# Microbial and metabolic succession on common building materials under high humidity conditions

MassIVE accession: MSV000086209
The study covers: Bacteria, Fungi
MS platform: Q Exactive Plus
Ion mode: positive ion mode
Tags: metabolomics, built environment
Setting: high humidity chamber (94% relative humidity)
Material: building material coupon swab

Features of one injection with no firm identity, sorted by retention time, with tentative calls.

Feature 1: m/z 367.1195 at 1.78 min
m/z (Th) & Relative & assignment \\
367.1196 & 100 & C10H27N2O8S2+ (precursor) \\
205.0669 & 7 &  \\
184.0634 & 13 & C5H14NO4S+ \\
145.1049 & 8 &  \\
144.1015 & 95 & C7H14NO2+ \\
104.1071 & 18 & C5H14NO+ \\
Annotation: [2M+H]+ of C5H13NO4S; best candidate, uncertain: choline sulfate, C[N+](C)(C)CCOS(=O)(=O)[O-]. This ion alone may not settle the call. Estimated probability 0.51.

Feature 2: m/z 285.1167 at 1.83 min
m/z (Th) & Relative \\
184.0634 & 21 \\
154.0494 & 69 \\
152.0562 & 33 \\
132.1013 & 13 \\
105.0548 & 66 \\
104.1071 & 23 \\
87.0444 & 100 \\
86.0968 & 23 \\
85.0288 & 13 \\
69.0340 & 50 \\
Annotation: Mass differences fit C6H12O6 to 105.0548. Small ions: 105.0548 C4H9O3+, 104.1071 C5H14NO+, 87.0444 C4H7O2+, 85.0288 C4H5O2+, 69.0340 C4H5O+.

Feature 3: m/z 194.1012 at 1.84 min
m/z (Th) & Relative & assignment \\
176.0912 & 88 & C7H14NO4+ (H2O lost) \\
158.0803 & 40 & C7H12NO3+ (2 H2O lost) \\
152.0914 & 33 & C5H14NO4+ (C2H2O lost) \\
149.0229 & 100 &  \\
134.0806 & 43 & C5H12NO3+ (C2H4O2 lost) \\
89.0601 & 45 & C4H9O2+ \\
85.0289 & 30 & C4H5O2+ \\
81.0338 & 80 & C5H5O+ \\
69.0340 & 55 & C4H5O+ \\
61.0403 & 35 &  \\
Annotation: Best ion formula, uncertain: C7H16NO5+. Estimated probability 0.83.
Candidates for C7H15NO5 [M+H]+, with the chance of each: beta-Homomannojirimycin, OCC1NC(CO)C(O)C(O)C1O: 14%; 2-(aminomethyl)-6-(hydroxymethyl)oxane-3,4,5-triol, NCC1OC(CO)C(O)C(O)C1O: 10%; something else: 76%

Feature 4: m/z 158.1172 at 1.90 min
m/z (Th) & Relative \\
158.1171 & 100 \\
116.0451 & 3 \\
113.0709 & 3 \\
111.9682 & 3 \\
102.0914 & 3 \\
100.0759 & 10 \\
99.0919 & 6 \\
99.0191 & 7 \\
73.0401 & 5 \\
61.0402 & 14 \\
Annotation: Best ion formula, uncertain: C8H16NO2+.

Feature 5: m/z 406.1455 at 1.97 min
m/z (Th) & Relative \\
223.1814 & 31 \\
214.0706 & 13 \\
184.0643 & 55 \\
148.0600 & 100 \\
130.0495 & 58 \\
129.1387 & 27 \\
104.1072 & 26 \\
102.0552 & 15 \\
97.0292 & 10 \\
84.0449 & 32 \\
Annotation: Small ions: 130.0495 C5H8NO3+, 129.1387 C7H17N2+, 104.1072 C5H14NO+, 102.0552 C4H8NO2+, 97.0292 C5H5O2+, 84.0449 C4H6NO+. Formula candidates: C16H28N3O5S2+, score 0.08.

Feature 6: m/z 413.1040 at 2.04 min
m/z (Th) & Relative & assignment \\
230.0963 & 7 &  \\
153.0753 & 52 & C5H13O5+ \\
135.0649 & 100 & C5H11O4+ \\
117.0545 & 60 & C5H9O3+ \\
104.1073 & 9 &  \\
99.0443 & 57 & C5H7O2+ \\
69.0340 & 48 & C4H5O+ \\
57.0342 & 24 & C3H5O+ \\
Annotation: Likely formula C16H22O11 ([M+Na]+, ion C16H22NaO11+). This ion alone may not settle the call. Estimated probability 0.72.

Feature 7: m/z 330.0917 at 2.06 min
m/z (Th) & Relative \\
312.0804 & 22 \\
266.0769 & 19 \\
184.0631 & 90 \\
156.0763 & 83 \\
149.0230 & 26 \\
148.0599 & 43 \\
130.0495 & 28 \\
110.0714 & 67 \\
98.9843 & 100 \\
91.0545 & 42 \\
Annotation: Mass differences fit CH2O2 + H2O to 266.0769. Small ions: 156.0763 C6H10N3O2+, 130.0495 C5H8NO3+, 91.0545 C7H7+.

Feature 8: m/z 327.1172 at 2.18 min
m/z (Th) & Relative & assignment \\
281.1119 & 28 & C13H17N2O5+ (CH2O2 lost) \\
212.0913 & 17 & C10H14NO4+ \\
195.0643 & 42 & C10H11O4+ \\
175.0567 & 23 &  \\
166.0858 & 64 & C9H12NO2+ \\
163.0389 & 18 & C9H7O3+ \\
153.0546 & 16 & C8H9O3+ \\
149.0595 & 19 & C9H9O2+ \\
98.9842 & 100 &  \\
70.0292 & 34 & C3H4NO+ \\
Annotation: Likely formula C14H18N2O7 ([M+H]+, ion C14H19N2O7+). Estimated probability 0.80.

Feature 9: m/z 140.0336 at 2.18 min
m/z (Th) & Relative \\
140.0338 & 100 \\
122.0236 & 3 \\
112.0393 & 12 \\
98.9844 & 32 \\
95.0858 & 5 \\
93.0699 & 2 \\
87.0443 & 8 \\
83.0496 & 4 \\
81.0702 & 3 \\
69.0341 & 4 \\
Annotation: Best ion formula, uncertain: C6H6NO3+. The call may need more than this one scan.

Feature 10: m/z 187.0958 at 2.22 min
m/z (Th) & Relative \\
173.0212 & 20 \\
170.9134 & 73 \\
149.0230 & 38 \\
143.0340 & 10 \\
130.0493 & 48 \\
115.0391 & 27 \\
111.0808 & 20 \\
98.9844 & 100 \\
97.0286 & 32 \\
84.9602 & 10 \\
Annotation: Best ion formula, uncertain: C9H15O4+. Much of the strong signal is not assigned to this ion.

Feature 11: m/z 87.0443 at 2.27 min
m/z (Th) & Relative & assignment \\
87.0444 & 83 & C4H7O2+ (precursor) \\
75.0446 & 16 &  \\
70.0657 & 7 &  \\
69.0340 & 100 & C4H5O+ (H2O lost) \\
59.0498 & 15 & C3H7O+ (CO lost) \\
57.0342 & 17 & C3H5O+ (CH2O lost) \\
56.9655 & 8 &  \\
Annotation: Likely formula C4H6O2 ([M+H]+, ion C4H7O2+). Estimated probability 0.75.

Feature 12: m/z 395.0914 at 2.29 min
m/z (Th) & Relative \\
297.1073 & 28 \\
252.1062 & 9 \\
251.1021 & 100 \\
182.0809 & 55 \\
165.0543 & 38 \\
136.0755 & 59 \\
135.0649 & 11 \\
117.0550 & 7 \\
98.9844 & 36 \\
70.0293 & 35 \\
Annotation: Small ions: 117.0550 C5H9O3+, 70.0293 C3H4NO+.

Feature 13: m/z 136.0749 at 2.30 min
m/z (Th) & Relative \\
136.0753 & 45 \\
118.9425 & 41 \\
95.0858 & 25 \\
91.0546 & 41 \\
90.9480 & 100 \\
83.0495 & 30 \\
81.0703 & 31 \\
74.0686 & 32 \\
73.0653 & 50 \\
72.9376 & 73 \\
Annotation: Ion formula C8H10NO+; adduct and structure open. May be an in-source fragment.

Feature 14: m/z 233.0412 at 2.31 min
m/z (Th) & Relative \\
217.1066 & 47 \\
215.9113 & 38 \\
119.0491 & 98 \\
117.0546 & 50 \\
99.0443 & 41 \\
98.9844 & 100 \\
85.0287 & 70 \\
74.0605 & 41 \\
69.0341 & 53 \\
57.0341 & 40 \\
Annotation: Likely formula C5H13O8P ([M+H]+, ion C5H14O8P+). Much of the strong signal is not assigned to this ion.

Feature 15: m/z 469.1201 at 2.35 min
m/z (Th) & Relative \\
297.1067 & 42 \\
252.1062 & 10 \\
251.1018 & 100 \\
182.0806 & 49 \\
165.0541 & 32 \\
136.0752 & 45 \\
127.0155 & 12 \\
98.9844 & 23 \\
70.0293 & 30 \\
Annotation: Formula candidates: C16H26N2O12P+, score 0.57; C21H22N2NaO9+, score 0.39. Top candidate: [M+H]+ of C16H25N2O12P. Assuming C16H26N2O12P+: fragment formulas: 297.1067 C13H17N2O6+, 251.1018 C12H15N2O4+, 182.0806 C9H12NO3+, 165.0541 C9H9O3+, 136.0752 C8H10NO+, 127.0155 C2H8O4P+, 98.9844 H4O4P+, 70.0293 C3H4NO+.
